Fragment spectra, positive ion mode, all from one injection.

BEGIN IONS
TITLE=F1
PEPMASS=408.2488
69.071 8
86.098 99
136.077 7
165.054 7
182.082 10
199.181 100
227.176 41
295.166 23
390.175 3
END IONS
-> [M+H]+ of C21H33N3O5; a weak lead is Ile-Ile-Tyr, CCC(C)C(N)C(=O)NC(C(=O)NC(Cc1ccc(O)cc1)C(=O)O)C(C)CC or something close to it. Likely class: Polypeptides. (p = 0.53). It comes off at 8.8 min.
Possible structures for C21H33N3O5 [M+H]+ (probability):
- Ile-Ile-Tyr, CCC(C)C(N)C(=O)NC(C(=O)NC(Cc1ccc(O)cc1)C(=O)O)C(C)CC 0.09
- Ile-Leu-Tyr, CCC(C)C(N)C(=O)NC(CC(C)C)C(=O)NC(Cc1ccc(O)cc1)C(=O)O 0.08
- Leu-Leu-Tyr, CC(C)CC(N)C(=O)NC(CC(C)C)C(=O)NC(Cc1ccc(O)cc1)C(=O)O 0.06
- Leu-Ile-Tyr, CCC(C)C(NC(=O)C(N)CC(C)C)C(=O)NC(Cc1ccc(O)cc1)C(=O)O 0.06
- something else 0.71
Peak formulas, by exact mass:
- 69.071: C5H9+
- 165.054: C9H9O3+
- 182.082: C9H12NO3+
- 199.181: C11H23N2O+
- 227.176: C12H23N2O2+
- 295.166: C15H23N2O4+

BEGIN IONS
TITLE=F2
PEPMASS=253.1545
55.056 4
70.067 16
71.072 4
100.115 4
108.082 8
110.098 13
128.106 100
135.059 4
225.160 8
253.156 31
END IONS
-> Ion C13H21N2O3+, likely [M+H]+ of C13H20N2O3; structure open. (p = 0.84). It comes off at 8.8 min.
Peak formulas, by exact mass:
- 108.082: C7H10N+
- 128.106: C7H14NO+
- 225.160: C12H21N2O2+ loss of CO
- 253.156: C13H21N2O3+ (precursor)

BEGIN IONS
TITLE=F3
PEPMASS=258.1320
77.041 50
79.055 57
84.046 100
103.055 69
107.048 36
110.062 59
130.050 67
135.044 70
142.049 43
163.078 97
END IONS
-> Low-mass fragments fit 103.055 C8H7+, 79.055 C6H7+. No formula scored well. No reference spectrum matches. It comes off at 8.8 min.

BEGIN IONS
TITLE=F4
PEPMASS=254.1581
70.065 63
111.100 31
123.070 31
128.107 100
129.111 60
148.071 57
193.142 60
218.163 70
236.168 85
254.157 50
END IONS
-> Ion formula probably C13H21N2O3+. The selected precursor is its M+1 isotope peak. It comes off at 8.8 min.

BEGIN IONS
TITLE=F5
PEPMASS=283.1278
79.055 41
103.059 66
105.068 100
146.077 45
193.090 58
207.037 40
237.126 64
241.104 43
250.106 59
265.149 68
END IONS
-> Ion formula probably C13H19N2O5+. Another ion of the same compound would help confirm this. It comes off at 8.8 min.

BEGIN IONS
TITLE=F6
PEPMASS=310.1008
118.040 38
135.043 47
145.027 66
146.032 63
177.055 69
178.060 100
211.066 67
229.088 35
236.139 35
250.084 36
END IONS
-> Losses from the precursor: C5H8O4 to 178.060. No formula scored well. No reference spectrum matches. It comes off at 8.8 min.

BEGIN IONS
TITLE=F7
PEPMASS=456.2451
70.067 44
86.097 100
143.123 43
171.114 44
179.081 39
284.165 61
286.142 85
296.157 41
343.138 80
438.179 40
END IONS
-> Low-mass fragments fit 86.097 C5H12N+. No formula scored well. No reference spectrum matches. It comes off at 8.8 min.

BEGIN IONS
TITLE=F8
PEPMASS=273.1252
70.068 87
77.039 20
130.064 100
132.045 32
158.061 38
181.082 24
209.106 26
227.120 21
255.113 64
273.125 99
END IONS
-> Ion formula probably C12H21N2O3S+. A better scan would help confirm this. (p = 0.60). It comes off at 8.8 min.
Peak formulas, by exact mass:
- 77.039: C6H5+
- 132.045: C8H6NO+
- 158.061: C10H8NO+
- 227.120: C11H19N2OS+ loss of CH2O2
- 273.125: C12H21N2O3S+ (precursor)

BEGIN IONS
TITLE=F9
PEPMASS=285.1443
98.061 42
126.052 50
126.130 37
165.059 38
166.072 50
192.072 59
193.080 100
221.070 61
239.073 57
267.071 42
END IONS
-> No formula scored well. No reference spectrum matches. It comes off at 8.8 min.

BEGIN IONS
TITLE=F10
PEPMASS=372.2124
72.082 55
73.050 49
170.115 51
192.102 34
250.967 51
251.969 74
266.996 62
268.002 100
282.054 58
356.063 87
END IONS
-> No formula scored well. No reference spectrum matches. It comes off at 8.8 min.

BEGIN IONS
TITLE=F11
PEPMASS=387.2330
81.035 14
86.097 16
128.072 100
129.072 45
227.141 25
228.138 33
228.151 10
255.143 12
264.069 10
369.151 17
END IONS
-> Low-mass fragments fit 128.072 C6H10NO2+, 86.097 C5H12N+, 81.035 C5H5O+. No formula scored well. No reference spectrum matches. It comes off at 8.8 min.

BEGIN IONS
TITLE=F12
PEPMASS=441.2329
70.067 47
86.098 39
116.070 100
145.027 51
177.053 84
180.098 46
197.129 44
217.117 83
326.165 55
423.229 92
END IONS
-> Low-mass fragments fit 116.070 C5H10NO2+. No formula scored well. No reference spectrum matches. It comes off at 8.8 min.

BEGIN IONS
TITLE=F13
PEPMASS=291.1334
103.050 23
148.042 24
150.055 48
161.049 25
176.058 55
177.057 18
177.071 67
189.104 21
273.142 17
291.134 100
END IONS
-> Ion C15H19N2O4+, likely [M+H]+ of C15H18N2O4; structure open. (p = 0.79). It comes off at 8.8 min.
Peak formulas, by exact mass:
- 103.050: C3H7N2O2+
- 150.055: C8H8NO2+
- 177.071: C14H9+
- 189.104: C11H13N2O+
- 291.134: C15H19N2O4+ (precursor)

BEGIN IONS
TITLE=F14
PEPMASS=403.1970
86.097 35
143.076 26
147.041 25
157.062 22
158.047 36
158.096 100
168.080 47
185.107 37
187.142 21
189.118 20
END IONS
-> Low-mass fragments fit 158.096 C11H12N+, 86.097 C5H12N+. No formula scored well. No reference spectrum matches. It comes off at 8.8 min.

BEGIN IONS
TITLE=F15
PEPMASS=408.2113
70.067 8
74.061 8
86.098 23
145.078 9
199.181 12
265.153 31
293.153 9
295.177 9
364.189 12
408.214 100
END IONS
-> Ion formula probably C20H30N3O6+. The call may need more than this one scan. (p = 0.62). It comes off at 8.8 min.
Possible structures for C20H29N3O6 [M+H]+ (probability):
- Glu-Leu-Phe, CC(C)CC(NC(=O)C(N)CCC(=O)O)C(=O)NC(Cc1ccccc1)C(=O)O 0.15
- something else 0.85
Peak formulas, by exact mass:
- 74.061: C3H8NO+
- 199.181: C11H23N2O+
- 265.153: C14H21N2O3+
- 364.189: C18H26N3O5+ loss of C2H4O
- 408.214: C20H30N3O6+ (precursor)

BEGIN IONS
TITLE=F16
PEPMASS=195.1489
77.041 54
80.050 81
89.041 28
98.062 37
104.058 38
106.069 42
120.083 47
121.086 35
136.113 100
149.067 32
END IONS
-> Ion formula probably C11H19N2O+. Much of the strong signal is not assigned to this ion. It comes off at 8.9 min.

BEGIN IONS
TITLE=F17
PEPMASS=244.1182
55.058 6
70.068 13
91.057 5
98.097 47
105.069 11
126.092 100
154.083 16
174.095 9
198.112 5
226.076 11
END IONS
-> Tentative formulas, best first: C11H18NO5+ (score 0.73, explains 50%). If right, neutral C11H17NO5, [M+H]+. Assuming C11H18NO5+: fragment formulas: 198.112 C10H16NO3+, 126.092 C7H12NO+, 105.069 C8H9+, 98.097 C6H12N+. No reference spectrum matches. It comes off at 8.9 min.

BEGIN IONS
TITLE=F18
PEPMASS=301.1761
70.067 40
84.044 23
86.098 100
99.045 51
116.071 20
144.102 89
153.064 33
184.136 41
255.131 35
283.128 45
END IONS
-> Ion formula probably C14H25N2O5+. (p = 0.63). It comes off at 8.9 min.
Peak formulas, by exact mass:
- 84.044: C4H6NO+
- 86.098: C5H12N+
- 99.045: C5H7O2+
- 116.071: C5H10NO2+
- 144.102: C7H14NO2+

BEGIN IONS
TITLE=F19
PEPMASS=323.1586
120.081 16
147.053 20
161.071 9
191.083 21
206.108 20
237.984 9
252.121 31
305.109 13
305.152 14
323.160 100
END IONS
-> Losses from the precursor: C8H13NO5 to 120.081. Low-mass fragments fit 120.081 C8H10N+. No formula scored well. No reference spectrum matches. It comes off at 8.9 min.

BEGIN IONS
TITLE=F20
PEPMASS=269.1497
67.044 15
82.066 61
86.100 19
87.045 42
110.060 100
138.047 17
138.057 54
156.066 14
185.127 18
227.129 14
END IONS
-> Low-mass fragments fit 87.045 C4H7O2+, 82.066 C5H8N+. No formula scored well. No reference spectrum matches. It comes off at 8.9 min.

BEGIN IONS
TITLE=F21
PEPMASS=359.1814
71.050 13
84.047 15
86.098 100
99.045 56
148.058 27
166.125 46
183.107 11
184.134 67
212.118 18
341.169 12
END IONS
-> Low-mass fragments fit 99.045 C5H7O2+, 71.050 C4H7O+. No formula scored well. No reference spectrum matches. It comes off at 8.9 min.

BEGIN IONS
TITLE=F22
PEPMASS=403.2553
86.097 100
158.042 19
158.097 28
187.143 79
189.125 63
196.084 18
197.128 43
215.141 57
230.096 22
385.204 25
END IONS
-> Low-mass fragments fit 158.097 C11H12N+, 86.097 C5H12N+. No formula scored well. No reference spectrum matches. It comes off at 8.9 min.

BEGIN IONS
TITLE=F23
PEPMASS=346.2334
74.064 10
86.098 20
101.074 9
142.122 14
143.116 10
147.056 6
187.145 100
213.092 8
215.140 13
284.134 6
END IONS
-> [M+H]+ of C16H31N3O5; a weak lead is Thr-Ile-Leu, CCC(C)C(NC(=O)C(N)C(C)O)C(=O)NC(CC(C)C)C(=O)O or something close to it. (p = 0.51). It comes off at 8.9 min.
Possible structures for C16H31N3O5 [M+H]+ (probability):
- Thr-Ile-Leu, CCC(C)C(NC(=O)C(N)C(C)O)C(=O)NC(CC(C)C)C(=O)O 0.04
- Thr-Ile-Ile, CCC(C)C(NC(=O)C(NC(=O)C(N)C(C)O)C(C)CC)C(=O)O 0.04
- Thr-Leu-Leu, CC(C)CC(NC(=O)C(CC(C)C)NC(=O)C(N)C(C)O)C(=O)O 0.04
- Thr-Leu-Ile, CCC(C)C(NC(=O)C(CC(C)C)NC(=O)C(N)C(C)O)C(=O)O 0.04
- something else 0.84
Peak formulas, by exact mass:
- 86.098: C5H12N+
- 142.122: C8H16NO+
- 147.056: C8H7N2O+
- 187.145: C9H19N2O2+
- 215.140: C10H19N2O3+

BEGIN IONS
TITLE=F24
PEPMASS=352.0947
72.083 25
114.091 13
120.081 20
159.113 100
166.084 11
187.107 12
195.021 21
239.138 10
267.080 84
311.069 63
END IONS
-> Reads as iron adduct ion (FeC16H24O5+). (p = 0.53). It comes off at 8.9 min.

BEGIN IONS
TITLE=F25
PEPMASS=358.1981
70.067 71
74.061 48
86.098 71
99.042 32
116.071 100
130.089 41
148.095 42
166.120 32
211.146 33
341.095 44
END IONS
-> Ion formula probably C16H28N3O6+. A better scan would help confirm this. It comes off at 8.9 min.

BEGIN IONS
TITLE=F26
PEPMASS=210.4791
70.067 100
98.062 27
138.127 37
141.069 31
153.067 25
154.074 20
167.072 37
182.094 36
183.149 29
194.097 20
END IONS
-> No formula scored well. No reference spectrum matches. It comes off at 8.9 min.

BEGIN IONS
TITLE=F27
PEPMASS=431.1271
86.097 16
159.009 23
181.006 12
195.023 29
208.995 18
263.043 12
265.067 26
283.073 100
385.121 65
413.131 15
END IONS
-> Losses from the precursor: CH2O2 to 385.121. Low-mass fragments fit 86.097 C5H12N+. No formula scored well. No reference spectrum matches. It comes off at 9.0 min.

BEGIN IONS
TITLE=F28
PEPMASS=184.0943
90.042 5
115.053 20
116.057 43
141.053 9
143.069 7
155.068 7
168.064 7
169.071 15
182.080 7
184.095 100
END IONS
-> The ion is C12H11N2+. The selected precursor is its M+1 isotope peak. It comes off at 9.0 min.

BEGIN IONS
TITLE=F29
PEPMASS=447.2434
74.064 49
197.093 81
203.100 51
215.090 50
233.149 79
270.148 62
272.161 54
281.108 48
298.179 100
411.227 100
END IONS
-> No formula scored well. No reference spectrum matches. It comes off at 9.0 min.

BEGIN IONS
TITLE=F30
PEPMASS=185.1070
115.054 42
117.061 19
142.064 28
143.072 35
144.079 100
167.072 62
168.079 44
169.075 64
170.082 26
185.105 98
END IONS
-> Low-mass fragments fit 115.054 C9H7+. No formula scored well. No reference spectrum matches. It comes off at 9.0 min.

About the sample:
Source given for the study: vinegar
Instrument: Agilent 5977B,  TripleTOF5600
Material: commercial vinegar
Data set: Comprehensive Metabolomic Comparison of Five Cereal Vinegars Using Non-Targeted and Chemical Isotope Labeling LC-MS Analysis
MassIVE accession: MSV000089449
